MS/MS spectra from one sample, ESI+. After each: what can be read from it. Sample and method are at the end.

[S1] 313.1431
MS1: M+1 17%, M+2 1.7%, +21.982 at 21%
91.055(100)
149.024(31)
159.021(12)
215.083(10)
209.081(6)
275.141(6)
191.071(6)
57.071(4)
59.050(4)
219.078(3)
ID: [M+H]+ of C19H20O4; probably Benzyl butyl phthalate, CCCCOC(=O)c1ccccc1C(=O)OCc1ccccc1 or a near isomer. Likely class: Benzene and substituted derivatives. Estimated probability 0.83. tR 1210 s. Energy setting: 27.5.
Annotated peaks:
  57.071 C4H9+
  91.055 C7H7+
  149.024 C8H5O3+
  191.071 C11H11O3+
  209.081 C11H13O4+
Possible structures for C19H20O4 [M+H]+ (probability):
  Benzyl butyl phthalate, CCCCOC(=O)c1ccccc1C(=O)OCc1ccccc1: 0.83
  none of these: 0.17

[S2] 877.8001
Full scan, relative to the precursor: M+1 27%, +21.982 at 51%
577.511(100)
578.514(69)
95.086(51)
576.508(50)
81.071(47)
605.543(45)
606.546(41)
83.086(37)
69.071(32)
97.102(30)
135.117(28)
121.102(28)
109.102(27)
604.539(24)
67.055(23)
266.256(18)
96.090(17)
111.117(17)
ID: Tentative composition C54H105N2O6+. This ion alone may not settle the call. Estimated probability 0.87. tR 1213 s. Energy setting: 27.5.
Annotated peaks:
  67.055 C5H7+
  69.071 C5H9+
  81.071 C6H9+
  83.086 C6H11+
  95.086 C7H11+
  97.102 C7H13+
  109.102 C8H13+
  111.117 C8H15+
  121.102 C9H13+
  135.117 C10H15+
  578.514 C36H68NO4+
  605.543 C38H71NO4+•
  606.546 C38H72NO4+

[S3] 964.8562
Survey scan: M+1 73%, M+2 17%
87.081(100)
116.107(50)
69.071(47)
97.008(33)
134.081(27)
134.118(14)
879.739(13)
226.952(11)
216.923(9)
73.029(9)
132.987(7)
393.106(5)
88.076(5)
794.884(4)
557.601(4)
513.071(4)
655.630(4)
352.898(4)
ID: Low-mass fragments fit 134.118 C6H16NO2+, 134.081 C5H12NO3+, 116.107 C6H14NO+, 87.081 C5H11O+, 73.029 C3H5O2+, 69.071 C5H9+. tR 1219 s. Energy setting: 27.5.

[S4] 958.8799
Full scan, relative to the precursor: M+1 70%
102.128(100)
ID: Tentative composition C61H116NO6+. Likely class: Glycerolipids. Estimated probability 0.81. tR 1206 s. Energy setting: 27.5.

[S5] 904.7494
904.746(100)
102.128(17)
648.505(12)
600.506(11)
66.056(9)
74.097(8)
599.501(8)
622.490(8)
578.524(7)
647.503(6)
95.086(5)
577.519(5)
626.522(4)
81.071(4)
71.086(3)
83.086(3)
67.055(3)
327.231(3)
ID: The ion is C57H100NaO6+. What was isolated is the M+1 isotope of that ion. The spectrum may be mixed. tR 1208 s. Energy setting: 27.5.

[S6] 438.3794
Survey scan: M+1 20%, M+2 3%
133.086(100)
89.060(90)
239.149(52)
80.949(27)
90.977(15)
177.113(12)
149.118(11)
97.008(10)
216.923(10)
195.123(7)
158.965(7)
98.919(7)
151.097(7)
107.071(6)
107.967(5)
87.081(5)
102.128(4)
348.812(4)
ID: C23H52NO6+; most likely C23H48O6 as [M+NH4]+. No structure assigned. Likely class: Organooxygen compounds. Estimated probability 0.90. tR 1204 s. Energy setting: 27.5.
Annotated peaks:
  87.081 C5H11O+
  107.071 C4H11O3+
  149.118 C7H17O3+
  151.097 C6H15O4+
  195.123 C8H19O5+
  239.149 C10H23O6+
Possible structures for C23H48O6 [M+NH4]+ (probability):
  2-[2-[2-[2-(2-tridecoxyethoxy)ethoxy]ethoxy]ethoxy]ethanol, CCCCCCCCCCCCCOCCOCCOCCOCCOCCO: 0.30
  CCCCCCCCCCCC(C)OCCOCCOCCOCCOCCO (in silico): 0.07
  none of these: 0.63

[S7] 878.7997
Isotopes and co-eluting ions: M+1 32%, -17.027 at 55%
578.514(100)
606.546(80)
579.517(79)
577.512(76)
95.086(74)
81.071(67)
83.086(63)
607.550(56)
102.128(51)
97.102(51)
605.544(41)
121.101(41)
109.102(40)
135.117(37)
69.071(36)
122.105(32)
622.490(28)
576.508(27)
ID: Low-mass fragments fit 135.117 C10H15+, 121.101 C9H13+, 109.102 C8H13+, 102.128 C6H16N+, 97.102 C7H13+, 95.086 C7H11+, 83.086 C6H11+, 81.071 C6H9+, 69.071 C5H9+. tR 1212 s. Energy setting: 27.5.

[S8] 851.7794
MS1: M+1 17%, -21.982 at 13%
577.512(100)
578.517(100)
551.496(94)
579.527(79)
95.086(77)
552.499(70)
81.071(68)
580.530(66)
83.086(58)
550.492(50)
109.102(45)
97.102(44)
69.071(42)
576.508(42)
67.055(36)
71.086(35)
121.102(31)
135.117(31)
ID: The ion is C52H103N2O6+. This ion alone may not settle the call. Estimated probability 0.93. tR 1220 s. Energy setting: 27.5.
Annotated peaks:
  67.055 C5H7+
  69.071 C5H9+
  71.086 C5H11+
  81.071 C6H9+
  83.086 C6H11+
  95.086 C7H11+
  97.102 C7H13+
  109.102 C8H13+
  121.102 C9H13+
  135.117 C10H15+
  578.517 C36H68NO4+

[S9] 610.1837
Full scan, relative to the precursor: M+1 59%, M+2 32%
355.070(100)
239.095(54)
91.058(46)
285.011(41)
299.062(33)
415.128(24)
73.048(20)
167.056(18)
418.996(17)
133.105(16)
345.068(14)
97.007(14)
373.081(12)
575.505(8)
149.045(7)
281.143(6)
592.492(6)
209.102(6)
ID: Likely siloxane background ion. Estimated probability 0.95. tR 1222 s. Energy setting: 27.5.

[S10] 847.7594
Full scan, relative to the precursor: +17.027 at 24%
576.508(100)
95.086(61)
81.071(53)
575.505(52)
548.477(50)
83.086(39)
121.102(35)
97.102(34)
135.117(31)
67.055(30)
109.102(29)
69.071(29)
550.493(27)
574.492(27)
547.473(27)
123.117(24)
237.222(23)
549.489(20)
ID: The ion is C53H100NO6+. Likely class: Glycerolipids. What was isolated is the M+1 isotope of that ion. Estimated probability 0.98. tR 1215 s. Energy setting: 27.5.

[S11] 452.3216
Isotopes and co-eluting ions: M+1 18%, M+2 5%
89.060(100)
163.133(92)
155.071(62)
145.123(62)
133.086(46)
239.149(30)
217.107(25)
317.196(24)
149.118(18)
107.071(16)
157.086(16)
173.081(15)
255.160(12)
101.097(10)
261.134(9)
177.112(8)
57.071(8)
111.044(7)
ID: [M+NH4]+ of C22H42O8, probably Bis[2-(2-butoxyethoxy)ethyl] hexandioate, CCCCOCCOCCOC(=O)CCCCC(=O)OCCOCCOCCCC. Estimated probability 0.72. tR 1216 s. Energy setting: 27.5.
Annotated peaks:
  57.071 C4H9+ (piece *CCCC)
  89.060 C4H9O2+
  101.097 C6H13O+ (piece *CCOCCCC)
  107.071 C4H11O3+
  111.044 C6H7O2+
  133.086 C6H13O3+
  145.123 C8H17O2+ (piece *CCOCCOCCCC)
  149.118 C7H17O3+
  155.071 C8H11O3+
  157.086 C8H13O3+
  163.133 C8H19O3+ (piece *OCCOCCOCCCC)
  173.081 C8H13O4+
  177.112 C8H17O4+
  217.107 C10H17O5+
  239.149 C10H23O6+
Possible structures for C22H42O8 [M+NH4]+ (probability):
  Bis[2-(2-butoxyethoxy)ethyl] hexandioate, CCCCOCCOCCOC(=O)CCCCC(=O)OCCOCCOCCCC: 0.72
  none of these: 0.28

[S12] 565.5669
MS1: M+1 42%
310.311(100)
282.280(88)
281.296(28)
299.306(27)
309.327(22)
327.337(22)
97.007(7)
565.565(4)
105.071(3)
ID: [M+H]+ of C36H72N2O2; probably N-[2-(hexadecanoylamino)ethyl]octadecanamide, CCCCCCCCCCCCCCCCCC(=O)NCCNC(=O)CCCCCCCCCCCCCCC or a near isomer. Likely class: Fatty Acyls. Estimated probability 0.73. tR 1217 s. Energy setting: 27.5.
Annotated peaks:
  281.296 C18H37N2+
  282.280 C18H36NO+
  299.306 C18H39N2O+
  309.327 C20H41N2+
  310.311 C20H40NO+
  327.337 C20H43N2O+
  565.565 C36H73N2O2+ precursor
Possible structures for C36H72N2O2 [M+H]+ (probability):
  N-[2-(hexadecanoylamino)ethyl]octadecanamide, CCCCCCCCCCCCCCCCCC(=O)NCCNC(=O)CCCCCCCCCCCCCCC: 0.73
  none of these: 0.27

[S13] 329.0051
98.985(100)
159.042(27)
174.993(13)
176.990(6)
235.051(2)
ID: Tentative composition C9H19Cl3O4P+. What was isolated is the M+2 isotope of that ion. tR 1221 s. Energy setting: 27.5.

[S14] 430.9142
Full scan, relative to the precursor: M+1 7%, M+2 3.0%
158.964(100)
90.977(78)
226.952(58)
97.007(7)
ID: Reads as salt cluster ion (C6H6O12Na7+). Estimated probability 0.84. tR 1202 s. Energy setting: 27.5.

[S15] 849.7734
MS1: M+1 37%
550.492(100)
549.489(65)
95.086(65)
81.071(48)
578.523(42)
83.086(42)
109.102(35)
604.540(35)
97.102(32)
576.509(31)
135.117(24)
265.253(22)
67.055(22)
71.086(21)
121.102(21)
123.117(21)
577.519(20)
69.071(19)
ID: The ion is C53H102NO6+. Likely class: Glycerolipids. What was isolated is the M+1 isotope of that ion. Estimated probability 0.98. tR 1205 s. Energy setting: 27.5.

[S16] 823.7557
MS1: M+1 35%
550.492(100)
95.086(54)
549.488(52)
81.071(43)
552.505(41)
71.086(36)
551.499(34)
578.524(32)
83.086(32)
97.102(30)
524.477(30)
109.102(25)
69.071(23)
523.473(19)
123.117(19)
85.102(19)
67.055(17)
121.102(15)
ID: The ion is C51H100NO6+. Likely class: Glycerolipids. What was isolated is the M+1 isotope of that ion. Estimated probability 0.93. tR 1216 s. Energy setting: 27.5.

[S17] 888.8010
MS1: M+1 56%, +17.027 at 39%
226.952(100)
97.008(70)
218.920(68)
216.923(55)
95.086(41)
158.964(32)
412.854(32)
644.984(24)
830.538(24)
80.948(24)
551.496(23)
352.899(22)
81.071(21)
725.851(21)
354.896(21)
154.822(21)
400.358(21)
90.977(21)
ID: Tentative composition C56H106NO6+. Much of the strong signal is not assigned to this ion. tR 1209 s. Energy setting: 27.5.

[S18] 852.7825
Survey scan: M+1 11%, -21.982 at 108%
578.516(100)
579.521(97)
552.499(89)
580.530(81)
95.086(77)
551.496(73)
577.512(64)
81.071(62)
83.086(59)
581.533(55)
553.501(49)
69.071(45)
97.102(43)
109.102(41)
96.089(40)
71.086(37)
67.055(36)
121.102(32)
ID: Low-mass fragments fit 121.102 C9H13+, 109.102 C8H13+, 97.102 C7H13+, 95.086 C7H11+, 83.086 C6H11+, 81.071 C6H9+, 71.086 C5H11+, 69.071 C5H9+, 67.055 C5H7+. tR 1223 s. Energy setting: 27.5.

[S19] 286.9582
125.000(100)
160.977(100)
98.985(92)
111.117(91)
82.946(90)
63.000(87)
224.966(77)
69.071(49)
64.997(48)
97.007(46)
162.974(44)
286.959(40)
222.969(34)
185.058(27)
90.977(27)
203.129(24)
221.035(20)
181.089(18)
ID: The ion is C6H13Cl3O4P+. What was isolated is the M+2 isotope of that ion. The spectrum may be mixed. tR 1206 s. Energy setting: 27.5.

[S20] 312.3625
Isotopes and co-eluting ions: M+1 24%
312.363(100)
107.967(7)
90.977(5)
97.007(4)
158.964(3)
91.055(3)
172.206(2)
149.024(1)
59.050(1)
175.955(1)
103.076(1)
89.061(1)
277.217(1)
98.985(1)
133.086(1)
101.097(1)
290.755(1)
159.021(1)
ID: Low-mass fragments fit 172.206 C11H26N+, 103.076 C5H11O2+, 101.097 C6H13O+, 91.055 C7H7+, 89.061 C4H9O2+, 59.050 C3H7O+. tR 1203 s. Energy setting: 27.5.

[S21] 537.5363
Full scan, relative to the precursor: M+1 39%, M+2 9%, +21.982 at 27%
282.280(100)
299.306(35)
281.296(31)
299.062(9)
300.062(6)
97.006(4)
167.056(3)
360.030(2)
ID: [M+H]+ of C34H68N2O2; probably N-[2-(hexadecanoylamino)ethyl]hexadecanamide, CCCCCCCCCCCCCCCC(=O)NCCNC(=O)CCCCCCCCCCCCCCC or a near isomer. Estimated probability 0.72. tR 1201 s. Energy setting: 27.5.
Annotated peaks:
  281.296 C18H37N2+
  282.280 C18H36NO+
  299.306 C18H39N2O+
Possible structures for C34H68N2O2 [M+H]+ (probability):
  N-[2-(hexadecanoylamino)ethyl]hexadecanamide, CCCCCCCCCCCCCCCC(=O)NCCNC(=O)CCCCCCCCCCCCCCC: 0.72
  2-hexyl-N-[2-(2-hexyldecanoylamino)ethyl]decanamide, CCCCCCCCC(CCCCCC)C(=O)NCCNC(=O)C(CCCCCC)CCCCCCCC: 0.04
  none of these: 0.24

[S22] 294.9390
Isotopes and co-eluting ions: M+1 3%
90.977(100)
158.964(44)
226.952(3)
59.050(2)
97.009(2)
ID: Likely inorganic or metal-containing ion. Estimated probability 0.80. tR 1205 s. Energy setting: 27.5.

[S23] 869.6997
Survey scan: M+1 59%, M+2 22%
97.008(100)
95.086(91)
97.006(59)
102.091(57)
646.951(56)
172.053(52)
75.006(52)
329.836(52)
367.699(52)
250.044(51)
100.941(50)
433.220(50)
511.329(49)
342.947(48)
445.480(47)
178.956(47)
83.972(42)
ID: The ion is C53H98KO6+. This ion alone may not settle the call. Much of the strong signal is not assigned to this ion. tR 1211 s. Energy setting: 27.5.

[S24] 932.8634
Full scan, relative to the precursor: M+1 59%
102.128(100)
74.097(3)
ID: Tentative composition C59H114NO6+. This scan alone may not settle the call. Estimated probability 0.79. tR 1213 s. Energy setting: 27.5.

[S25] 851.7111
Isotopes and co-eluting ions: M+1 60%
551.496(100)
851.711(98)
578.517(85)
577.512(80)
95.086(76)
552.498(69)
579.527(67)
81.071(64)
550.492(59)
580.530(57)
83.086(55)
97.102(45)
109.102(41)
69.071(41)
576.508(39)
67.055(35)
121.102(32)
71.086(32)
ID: Tentative composition C53H96NaO6+. tR 1211 s. Energy setting: 27.5.

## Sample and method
Sample origin: Homo sapiens
Instrument: Thermo Q Exactive Orbitrap
Study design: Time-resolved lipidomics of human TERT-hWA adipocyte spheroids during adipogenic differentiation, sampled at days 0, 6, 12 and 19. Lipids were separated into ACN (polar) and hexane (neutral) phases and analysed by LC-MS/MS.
Sample metadata: material: Adipocyte spheroids; method: hexane phase; reversed phase C18; positive mode; strain: TERT-hWA; time: day 19; treatment: adipogenic differentiation cocktail; extract: hexane phase
Dataset: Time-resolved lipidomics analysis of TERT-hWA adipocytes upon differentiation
